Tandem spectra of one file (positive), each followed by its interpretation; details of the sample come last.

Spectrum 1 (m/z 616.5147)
vs > 50 %: 411.347 [C25H47O4+] 57.070 [C4H9+] 81.070 [C6H9+] 95.086 [C7H11+]. s 15–50 %: 71.086 [C5H11+] 109.101 [C8H13+] 412.351 85.101 [C6H13+] 153.128 [C10H17O+] 183.174 [C12H23O+] 229.180 [C13H25O3+] 155.143 [C10H19O+] 67.055 [C5H7+] 383.315 [C23H43O4+] 83.086 [C6H11+] 271.191 [C15H27O4+] 69.070 [C5H9+] 91.891 257.211 [C15H29O3+] 409.331. m 4–15 %: 285.242 381.300 227.164 [C13H23O3+] 55.018 [C3H3O+] 97.101 [C7H13+] 165.164 [C12H21+] 454.363 386.692.
Best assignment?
Tentative composition C35H70NO7+. Retention 449 s.

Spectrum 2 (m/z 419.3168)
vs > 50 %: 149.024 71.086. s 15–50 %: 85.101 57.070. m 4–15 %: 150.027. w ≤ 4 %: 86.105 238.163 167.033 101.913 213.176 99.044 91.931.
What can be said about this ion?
Candidate ion formulas, none certain: C26H43O4+ (71% of fragment height). The first would be C26H42O4 as [M+H]+. Under C26H43O4+: fragments: 149.024 C8H5O3+, 85.101 C6H13+, 71.086 C5H11+, 57.070 C4H9+. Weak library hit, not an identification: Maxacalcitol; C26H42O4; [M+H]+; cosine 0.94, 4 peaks. Retention 450 s.

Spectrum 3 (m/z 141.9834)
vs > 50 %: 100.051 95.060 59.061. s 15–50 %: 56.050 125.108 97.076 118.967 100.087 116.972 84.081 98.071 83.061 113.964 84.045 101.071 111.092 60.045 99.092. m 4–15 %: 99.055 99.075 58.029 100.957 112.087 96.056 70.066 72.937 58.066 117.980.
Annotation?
No confident match or formula. Retention 454 s.

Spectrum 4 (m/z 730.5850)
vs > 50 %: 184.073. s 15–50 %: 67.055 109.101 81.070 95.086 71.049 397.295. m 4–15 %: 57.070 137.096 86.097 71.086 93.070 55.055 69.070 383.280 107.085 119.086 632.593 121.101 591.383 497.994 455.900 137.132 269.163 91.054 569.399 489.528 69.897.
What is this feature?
Fragments with one fitting formula: 137.132 C10H17+, 137.096 C9H13O+, 121.101 C9H13+, 119.086 C9H11+, 109.101 C8H13+, 107.085 C8H11+, 95.086 C7H11+, 93.070 C7H9+, 91.054 C7H7+, 86.097 C5H12N+, 81.070 C6H9+, 71.086 C5H11+, 71.049 C4H7O+, 69.070 C5H9+, 67.055 C5H7+, 57.070 C4H9+, 55.055 C4H7+. Retention 454 s.

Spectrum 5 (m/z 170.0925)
vs > 50 %: 124.087 [C6H10N3+] 100.112 59.061 [C2H7N2+] 83.061 [C4H7N2+] 98.048 111.092 [C6H11N2+]. s 15–50 %: 98.071 [C4H8N3+] 139.074 [C6H9N3O+•] 56.050 [C3H6N+] 110.071 [C5H8N3+] 85.076 [C4H9N2+] 97.064 126.103 [C6H12N3+]. m 4–15 %: 125.071 [C6H9N2O+] 72.081 [C4H10N+] 97.076 [C5H9N2+] 152.118 170.092 [C7H12N3O2+ precursor] 99.092 [C5H11N2+] 100.087 [C4H10N3+] 84.045 [C4H6NO+] 89.071 [C3H9N2O+] 154.134 127.098 112.087 [C5H10N3+] 74.048 72.045 [C3H6NO+] 84.081 [C5H10N+].
Annotation?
Likely formula C7H11N3O2 ([M+H]+, ion C7H12N3O2+). Retention 454 s.

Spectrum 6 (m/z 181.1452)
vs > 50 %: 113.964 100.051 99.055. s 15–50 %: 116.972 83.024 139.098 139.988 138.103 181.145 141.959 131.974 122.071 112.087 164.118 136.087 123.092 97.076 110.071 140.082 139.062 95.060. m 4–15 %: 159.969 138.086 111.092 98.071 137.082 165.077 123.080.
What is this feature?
Tentative composition C9H17N4+. The call may need more than this one scan. Some main peaks are unassigned, so the spectrum may be mixed. Retention 458 s.

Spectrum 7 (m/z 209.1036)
vs > 50 %: 168.077 [C7H10N3O2+]. s 15–50 %: 163.098 [C8H11N4+] 150.066 [C7H8N3O+] 122.071 [C6H8N3+] 164.082 [C8H10N3O+] 97.076 [C5H9N2+] 138.103 [C7H12N3+] 117.960 124.087 [C6H10N3+]. m 4–15 %: 123.079 [C6H9N3+•] 165.114 [C8H13N4+] 112.087 [C5H10N3+] 110.071 [C5H8N3+] 83.061 [C4H7N2+] 111.055 [C5H7N2O+] 150.103 [C8H12N3+] 136.087 [C7H10N3+] 111.092 [C6H11N2+] 91.891 56.050 [C3H6N+] 109.076 [C6H9N2+] 209.104 [C9H13N4O2+ precursor] 181.108 [C8H13N4O+] 59.061 [C2H7N2+] 191.129 167.129 139.098 [C6H11N4+] 98.071 [C4H8N3+].
Which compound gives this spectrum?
Tentative composition C9H13N4O2+. A better scan would help confirm this. Retention 458 s.

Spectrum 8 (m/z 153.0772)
vs > 50 %: 112.087 112.051 [C4H6N3O+]. s 15–50 %: 136.087 111.092 111.067 [C4H7N4+] 110.071 [C5H8N3+] 95.060 [C5H7N2+] 70.066 [C4H8N+] 70.040. m 4–15 %: 85.040 [C3H5N2O+] 71.061 [C3H7N2+] 111.079 72.045 [C3H6NO+] 109.076 85.076 [C4H9N2+] 59.061 [C2H7N2+] 68.050 [C4H6N+] 88.004 89.002 97.076 [C5H9N2+] 83.061 [C4H7N2+] 113.090 56.050 [C3H6N+]. w ≤ 4 %: 135.092 122.071 95.024 137.108 97.010.
Annotation?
Tentative composition C6H9N4O+. Retention 460 s.

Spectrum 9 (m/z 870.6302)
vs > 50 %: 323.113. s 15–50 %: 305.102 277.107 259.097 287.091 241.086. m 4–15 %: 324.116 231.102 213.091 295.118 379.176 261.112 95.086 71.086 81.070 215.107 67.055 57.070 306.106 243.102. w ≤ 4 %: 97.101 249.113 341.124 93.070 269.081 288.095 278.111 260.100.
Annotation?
Fragments with one fitting formula: 95.086 C7H11+, 81.070 C6H9+, 71.086 C5H11+, 67.055 C5H7+, 57.070 C4H9+. Retention 460 s.

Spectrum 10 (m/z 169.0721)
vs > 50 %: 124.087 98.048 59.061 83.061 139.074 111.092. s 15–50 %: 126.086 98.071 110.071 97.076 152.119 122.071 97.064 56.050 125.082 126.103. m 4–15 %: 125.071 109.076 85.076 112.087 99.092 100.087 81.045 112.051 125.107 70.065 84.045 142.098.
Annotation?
Tentative composition C6H9N4O2+. Retention 460 s.

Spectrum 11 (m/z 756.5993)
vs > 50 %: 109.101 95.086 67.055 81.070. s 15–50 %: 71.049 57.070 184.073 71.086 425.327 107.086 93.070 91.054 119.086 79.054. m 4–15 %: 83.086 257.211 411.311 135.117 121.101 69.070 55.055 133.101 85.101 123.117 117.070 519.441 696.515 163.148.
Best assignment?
Candidate ion formulas, none certain: C43H82NO9+ (100% of fragment height). The first would be C43H81NO9 as [M+H]+. Under C43H82NO9+: fragments: 519.441 C33H59O4+, 425.327 C25H45O5+, 411.311 C24H43O5+, 257.211 C15H29O3+, 163.148 C12H19+, 135.117 C10H15+, 133.101 C10H13+, 123.117 C9H15+, 121.101 C9H13+, 119.086 C9H11+, 117.070 C9H9+, 109.101 C8H13+, 107.086 C8H11+, 95.086 C7H11+, 93.070 C7H9+, 91.054 C7H7+, 85.101 C6H13+, 83.086 C6H11+, 81.070 C6H9+, 79.054 C6H7+, 71.086 C5H11+, 71.049 C4H7O+, 69.070 C5H9+, 67.055 C5H7+, 57.070 C4H9+, 55.055 C4H7+. Retention 463 s.

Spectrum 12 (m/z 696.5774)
vs > 50 %: 81.070 [C6H9+] 95.086 [C7H11+] 383.316 [C23H43O4+] 261.221 [C18H29O+] 71.086 [C5H11+] 57.070 [C4H9+] 135.117 [C10H15+]. s 15–50 %: 85.101 [C6H13+] 67.055 [C5H7+] 93.070 [C7H9+] 155.143 [C10H19O+] 107.086 [C8H11+] 109.101 [C8H13+] 121.101 [C9H13+] 229.180 [C13H25O3+] 243.211 [C18H27+] 83.086 [C6H11+] 69.070 [C5H9+] 123.117 [C9H15+] 384.320 381.301 [C23H41O4+] 79.055 [C6H7+] 163.148 [C12H19+] 489.394 133.101 [C10H13+] 137.133 [C10H17+] 149.133 [C11H17+]. m 4–15 %: 491.409 [C31H55O4+].
Best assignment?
Tentative composition C41H78NO7+. Retention 464 s.

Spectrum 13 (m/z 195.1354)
vs > 50 %: 113.082 [C4H9N4+] 154.109 [C6H12N5+] 137.082 [C6H9N4+] 178.109 [C8H12N5+] 179.093 155.093. s 15–50 %: 135.117 110.071 [C5H8N3+] 151.098 [C7H11N4+] 161.082 195.135 [C8H15N6+ precursor] 112.087 [C5H10N3+] 71.061 [C3H7N2+] 111.092 [C6H11N2+] 149.083 [C7H9N4+] 136.087 [C7H10N3+] 97.076 [C5H9N2+]. m 4–15 %: 138.103 [C7H12N3+] 153.114 [C7H13N4+] 95.060 [C5H7N2+] 96.056 [C4H6N3+] 177.114 89.060 179.129 55.042 59.061 [C2H7N2+] 124.087 [C6H10N3+] 85.076 [C4H9N2+].
Best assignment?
Tentative composition C8H15N6+. Retention 465 s.

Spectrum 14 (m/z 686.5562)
vs > 50 %: 241.071 [C11H13O6+]. s 15–50 %: 169.050 [C8H9O4+] 151.076 [C9H11O2+] 195.065 [C10H11O4+] 197.081 [C10H13O4+] 223.060 [C11H11O5+] 169.086 [C9H13O3+] 71.086 [C5H11+]. m 4–15 %: 297.134 [C15H21O6+] 123.081 [C8H11O+] 57.070 [C4H9+] 242.074 221.045 [C11H9O5+] 179.070 [C10H11O3+] 167.071 [C9H11O3+] 141.055 [C7H9O3+] 259.082 [C11H15O7+] 315.145 [C15H23O7+] 149.060 [C9H9O2+] 222.048 155.071 [C8H11O3+]. w ≤ 4 %: 239.055 196.069 224.064 170.053 213.076 198.084 121.065.
What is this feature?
Tentative composition C39H76NO8+. Retention 467 s.

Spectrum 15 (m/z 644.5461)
vs > 50 %: 439.378 [C27H51O4+] 95.086 [C7H11+] 57.070 [C4H9+] 71.086 [C5H11+] 411.347 [C25H47O4+] 81.070 [C6H9+] 257.211 [C15H29O3+]. s 15–50 %: 109.101 [C8H13+] 85.101 [C6H13+] 440.382 229.180 [C13H25O3+] 153.128 [C10H17O+] 412.351 135.117 [C10H15+] 285.243 [C17H33O3+] 67.055 [C5H7+] 83.086 [C6H11+] 383.316 [C23H43O4+] 69.070 [C5H9+] 155.143 [C10H19O+] 171.138 [C10H19O2+] 141.128 [C9H17O+]. m 4–15 %: 97.101 [C7H13+] 123.117 [C9H15+] 183.174 [C12H23O+] 381.300 355.284 [C21H39O4+] 96.089.
Annotation?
Tentative composition C37H74NO7+. Retention 467 s.

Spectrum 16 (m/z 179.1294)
vs > 50 %: 137.082 [C6H9N4+]. s 15–50 %: 95.060 [C5H7N2+]. m 4–15 %: 179.129 [C9H15N4+ precursor] 97.040 138.086 161.082 138.103 [C7H12N3+] 136.087 [C7H10N3+] 110.071 [C5H8N3+] 122.071 [C6H8N3+] 56.014 68.050 [C4H6N+] 96.056 [C4H6N3+] 139.098 [C6H11N4+] 112.087 [C5H10N3+] 97.076 [C5H9N2+] 99.055 111.092 [C6H11N2+] 120.056 [C6H6N3+] 162.103 [C9H12N3+]. w ≤ 4 %: 116.972 124.087 59.061 98.071 138.066 163.098 70.066 123.092.
Which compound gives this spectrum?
Likely formula C9H14N4 ([M+H]+, ion C9H15N4+). Retention 468 s.

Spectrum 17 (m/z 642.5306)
vs > 50 %: 141.128 [C9H17O+] 439.378 [C27H51O4+] 95.086 [C7H11+]. s 15–50 %: 81.070 [C6H9+] 71.086 [C5H11+] 57.070 [C4H9+] 169.123 [C10H17O2+] 109.101 [C8H13+] 85.101 [C6H13+] 440.381 67.055 [C5H7+] 69.070 [C5H9+] 142.131. m 4–15 %: 97.101 [C7H13+] 257.212 [C15H29O3+] 229.180 [C13H25O3+] 123.117 [C9H15+] 411.347 [C25H47O4+] 83.086 [C6H11+] 153.127 [C10H17O+] 155.143 [C10H19O+] 71.049 [C4H7O+] 183.175 [C12H23O+] 397.294 [C23H41O5+] 169.159 [C11H21O+] 111.117 [C8H15+] 99.080 [C6H11O+] 425.327 [C25H45O5+].
Which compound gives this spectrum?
Tentative composition C37H72NO7+. Retention 469 s.

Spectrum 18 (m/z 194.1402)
vs > 50 %: 154.109 [C6H12N5+] 135.117 113.082 [C4H9N4+] 178.109 [C8H12N5+] 137.082 [C6H9N4+]. s 15–50 %: 136.087 [C7H10N3+] 179.093 112.087 [C5H10N3+] 155.093 177.114 194.140 [C9H16N5+ precursor] 149.082 [C7H9N4+] 111.092 [C6H11N2+] 121.064 [C6H7N3+•] 110.071 [C5H8N3+] 161.082 153.114 [C7H13N4+] 59.061 [C2H7N2+] 151.098 [C7H11N4+] 71.061 [C3H7N2+] 97.076 [C5H9N2+] 95.060 [C5H7N2+] 89.060 109.076 [C6H9N2+]. m 4–15 %: 83.061 [C4H7N2+] 150.103 [C8H12N3+] 136.120 124.087 [C6H10N3+].
What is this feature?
Tentative composition C9H16N5+. Retention 470 s.

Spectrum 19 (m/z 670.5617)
vs > 50 %: 95.086 [C7H11+] 81.070 [C6H9+] 57.070 [C4H9+] 383.316 [C23H43O4+] 71.086 [C5H11+]. s 15–50 %: 67.055 [C5H7+] 85.101 [C6H13+] 109.101 [C8H13+] 83.086 [C6H11+] 69.070 [C5H9+] 135.117 [C10H15+] 97.101 [C7H13+] 155.143 [C10H19O+] 481.389 [C29H53O5+] 411.347 [C25H47O4+] 409.332 [C25H45O4+] 93.070 [C7H9+] 123.117 [C9H15+] 437.364 [C27H49O4+] 55.055 [C4H7+]. m 4–15 %: 465.394 [C29H53O4+] 107.086 [C8H11+] 229.180 [C13H25O3+] 384.320 137.133 [C10H17+] 453.358 [C27H49O5+] 355.284 [C21H39O4+] 271.227 [C16H31O3+].
Best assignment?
Tentative composition C39H76NO7+. Retention 470 s.

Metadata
Organism or sample type: Mus musculus
Instrument: Q Exactive
Study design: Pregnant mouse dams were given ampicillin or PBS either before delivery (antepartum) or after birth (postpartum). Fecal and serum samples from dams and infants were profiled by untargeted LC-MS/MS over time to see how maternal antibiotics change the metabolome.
Method: C18 positive mode DDA Q Exactive
Study: Maternal Infant Mouse Antibiotics
Accession: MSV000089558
